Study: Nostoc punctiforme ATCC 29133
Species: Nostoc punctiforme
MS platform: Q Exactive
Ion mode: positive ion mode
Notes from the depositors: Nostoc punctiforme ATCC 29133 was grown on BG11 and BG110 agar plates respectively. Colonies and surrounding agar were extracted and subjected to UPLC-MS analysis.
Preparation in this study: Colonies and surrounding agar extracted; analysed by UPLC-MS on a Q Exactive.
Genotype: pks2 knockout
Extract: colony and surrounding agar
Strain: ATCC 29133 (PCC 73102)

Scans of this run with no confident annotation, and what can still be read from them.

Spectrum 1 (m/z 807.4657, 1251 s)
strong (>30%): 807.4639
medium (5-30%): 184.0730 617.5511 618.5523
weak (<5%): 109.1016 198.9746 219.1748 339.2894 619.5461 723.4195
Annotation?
By mass alone: 109.1016 C8H13+.

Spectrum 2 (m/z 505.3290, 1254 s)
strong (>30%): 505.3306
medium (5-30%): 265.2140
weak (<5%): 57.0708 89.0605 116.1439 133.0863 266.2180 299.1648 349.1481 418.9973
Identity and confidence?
By mass alone: 116.1439 C7H18N+, 89.0605 C4H9O2+, 57.0708 C4H9+. Often a marker: 89.0605 (polyethylene glycol unit); isomers are possible.

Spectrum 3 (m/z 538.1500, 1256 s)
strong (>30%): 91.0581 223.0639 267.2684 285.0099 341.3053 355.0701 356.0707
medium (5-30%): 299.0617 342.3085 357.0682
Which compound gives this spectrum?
Likely siloxane background ion.

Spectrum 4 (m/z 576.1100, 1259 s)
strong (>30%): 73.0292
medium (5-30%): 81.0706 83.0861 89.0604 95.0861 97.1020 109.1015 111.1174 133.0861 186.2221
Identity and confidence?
By mass alone: 111.1174 C8H15+, 109.1015 C8H13+, 97.1020 C7H13+, 95.0861 C7H11+, 89.0604 C4H9O2+, 83.0861 C6H11+, 81.0706 C6H9+, 73.0292 C3H5O2+. Often a marker: 89.0604 (polyethylene glycol unit); isomers are possible.

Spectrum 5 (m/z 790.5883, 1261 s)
strong (>30%): 89.0605 [C4H9O2+] 133.0863 [C6H13O3+] 198.9744 [C3H3O10+]
medium (5-30%): 57.0707 [C4H9+] 71.0864 [C5H11+] 73.0656 [C4H9O+] 85.1020 [C6H13+] 87.0449 [C4H7O2+] 177.1124 [C8H17O4+] 184.0733
Which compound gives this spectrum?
Best ion formula, uncertain: C39H84NO14+.
Chance of each structure for C39H80O14 [M+NH4]+: 0.47 CCCCCCCCCCCCCOCCOCCOCCOCCOCCOCCOCCOCCOCCOCCOCCOCCOCCO | 0.53 something else

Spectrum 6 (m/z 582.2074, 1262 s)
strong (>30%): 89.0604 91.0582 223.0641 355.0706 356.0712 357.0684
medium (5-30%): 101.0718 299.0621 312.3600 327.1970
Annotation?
By mass alone: 101.0718 C4H9N2O+, 89.0604 C4H9O2+. Often a marker: 89.0604 (polyethylene glycol unit); isomers are possible.

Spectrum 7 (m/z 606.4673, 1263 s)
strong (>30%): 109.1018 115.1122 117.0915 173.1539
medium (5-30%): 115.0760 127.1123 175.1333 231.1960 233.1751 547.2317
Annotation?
By mass alone: 109.1018 C8H13+.

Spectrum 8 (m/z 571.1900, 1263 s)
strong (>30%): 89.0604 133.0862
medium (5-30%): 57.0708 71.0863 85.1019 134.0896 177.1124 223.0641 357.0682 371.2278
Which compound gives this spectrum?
By mass alone: 89.0604 C4H9O2+, 85.1019 C6H13+, 71.0863 C5H11+, 57.0708 C4H9+. Often a marker: 89.0604 (polyethylene glycol unit); isomers are possible.
